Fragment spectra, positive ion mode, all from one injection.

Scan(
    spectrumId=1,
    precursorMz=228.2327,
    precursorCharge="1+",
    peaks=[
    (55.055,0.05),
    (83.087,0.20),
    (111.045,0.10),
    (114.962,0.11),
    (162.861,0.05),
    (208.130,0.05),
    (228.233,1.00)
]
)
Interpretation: Small ions: 83.087 C6H11+. It comes off at 37.2 min.

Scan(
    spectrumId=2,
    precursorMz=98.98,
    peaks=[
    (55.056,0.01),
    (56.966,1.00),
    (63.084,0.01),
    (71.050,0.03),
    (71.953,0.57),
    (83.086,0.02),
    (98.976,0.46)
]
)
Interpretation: Reads as inorganic or metal-containing ion. It comes off at 37.3 min.

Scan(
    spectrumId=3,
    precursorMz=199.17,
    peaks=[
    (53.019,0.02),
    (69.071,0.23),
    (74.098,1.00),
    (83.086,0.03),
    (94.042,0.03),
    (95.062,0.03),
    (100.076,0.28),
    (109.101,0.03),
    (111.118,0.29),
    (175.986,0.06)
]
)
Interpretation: Small ions: 111.118 C8H15+. It comes off at 37.4 min.

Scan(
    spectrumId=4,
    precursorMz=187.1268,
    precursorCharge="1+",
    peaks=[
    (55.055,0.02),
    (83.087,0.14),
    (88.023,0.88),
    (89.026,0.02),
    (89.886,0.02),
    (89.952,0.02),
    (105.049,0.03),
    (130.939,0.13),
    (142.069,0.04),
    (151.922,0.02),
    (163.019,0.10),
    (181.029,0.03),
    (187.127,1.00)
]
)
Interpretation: Small ions: 83.087 C6H11+. It comes off at 37.4 min.

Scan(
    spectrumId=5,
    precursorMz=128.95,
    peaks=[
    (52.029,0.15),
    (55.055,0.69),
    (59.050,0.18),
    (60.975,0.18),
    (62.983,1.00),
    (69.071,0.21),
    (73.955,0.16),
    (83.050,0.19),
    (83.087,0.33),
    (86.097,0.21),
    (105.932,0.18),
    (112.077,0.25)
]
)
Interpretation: No annotation. It comes off at 37.4 min.

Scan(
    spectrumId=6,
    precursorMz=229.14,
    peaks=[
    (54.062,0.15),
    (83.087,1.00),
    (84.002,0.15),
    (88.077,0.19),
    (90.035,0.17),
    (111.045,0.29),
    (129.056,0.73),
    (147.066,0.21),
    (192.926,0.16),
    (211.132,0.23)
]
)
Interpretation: Unknown. It comes off at 37.5 min.

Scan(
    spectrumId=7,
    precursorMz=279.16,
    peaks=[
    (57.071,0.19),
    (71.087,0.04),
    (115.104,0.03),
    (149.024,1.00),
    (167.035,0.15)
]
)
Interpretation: No confident match or formula. It comes off at 37.5 min.

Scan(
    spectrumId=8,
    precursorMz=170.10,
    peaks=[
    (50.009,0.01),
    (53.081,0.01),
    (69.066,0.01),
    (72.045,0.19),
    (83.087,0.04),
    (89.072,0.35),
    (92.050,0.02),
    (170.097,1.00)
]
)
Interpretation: Small ions: 83.087 C6H11+. It comes off at 37.5 min.

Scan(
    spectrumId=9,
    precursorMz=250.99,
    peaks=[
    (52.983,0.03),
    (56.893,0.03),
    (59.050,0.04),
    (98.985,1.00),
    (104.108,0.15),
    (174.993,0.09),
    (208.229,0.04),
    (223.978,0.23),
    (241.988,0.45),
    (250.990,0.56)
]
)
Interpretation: Reads as inorganic or metal-containing ion. It comes off at 37.6 min.

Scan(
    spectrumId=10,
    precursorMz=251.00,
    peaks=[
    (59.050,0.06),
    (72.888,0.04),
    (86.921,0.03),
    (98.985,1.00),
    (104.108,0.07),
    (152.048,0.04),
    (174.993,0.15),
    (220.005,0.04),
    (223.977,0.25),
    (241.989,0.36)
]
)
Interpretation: Reads as inorganic or metal-containing ion. It comes off at 37.6 min.

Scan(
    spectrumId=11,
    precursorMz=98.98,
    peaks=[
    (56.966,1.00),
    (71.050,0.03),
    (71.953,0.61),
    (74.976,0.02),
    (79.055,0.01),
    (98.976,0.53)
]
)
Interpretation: Reads as inorganic or metal-containing ion. It comes off at 37.6 min.

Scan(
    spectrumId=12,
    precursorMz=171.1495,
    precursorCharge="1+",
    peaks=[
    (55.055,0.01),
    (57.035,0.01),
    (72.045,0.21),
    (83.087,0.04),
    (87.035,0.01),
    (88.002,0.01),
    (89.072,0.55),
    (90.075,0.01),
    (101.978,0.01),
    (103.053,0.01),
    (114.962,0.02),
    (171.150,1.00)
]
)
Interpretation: Small ions: 89.072 C3H9N2O+, 83.087 C6H11+, 72.045 C3H6NO+. It comes off at 37.7 min.

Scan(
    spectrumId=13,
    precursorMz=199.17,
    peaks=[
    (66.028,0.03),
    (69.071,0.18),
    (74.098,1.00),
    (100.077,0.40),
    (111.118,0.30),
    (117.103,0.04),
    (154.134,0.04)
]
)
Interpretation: Small ions: 111.118 C8H15+, 69.071 C5H9+. It comes off at 37.7 min.

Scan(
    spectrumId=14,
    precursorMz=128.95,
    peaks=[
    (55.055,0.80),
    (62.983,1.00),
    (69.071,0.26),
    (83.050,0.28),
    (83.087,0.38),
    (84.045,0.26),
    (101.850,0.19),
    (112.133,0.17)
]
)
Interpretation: No confident match or formula. It comes off at 37.8 min.

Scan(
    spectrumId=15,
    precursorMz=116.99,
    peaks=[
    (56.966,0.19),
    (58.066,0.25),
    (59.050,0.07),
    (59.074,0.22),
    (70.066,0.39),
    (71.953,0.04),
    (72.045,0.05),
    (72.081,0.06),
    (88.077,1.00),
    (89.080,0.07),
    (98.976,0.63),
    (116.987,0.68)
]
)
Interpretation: Unknown. It comes off at 37.9 min.

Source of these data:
Species: Mycobacterium_sp
Instrument: Q Exactive
Preparation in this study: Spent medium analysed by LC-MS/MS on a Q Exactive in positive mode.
Material: spent medium
Method: Q Exactive, positive mode, LC-MS/MS
Treatment: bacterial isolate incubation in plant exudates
Strain: URHB0044
Dataset: Avena isolates exudates uptake
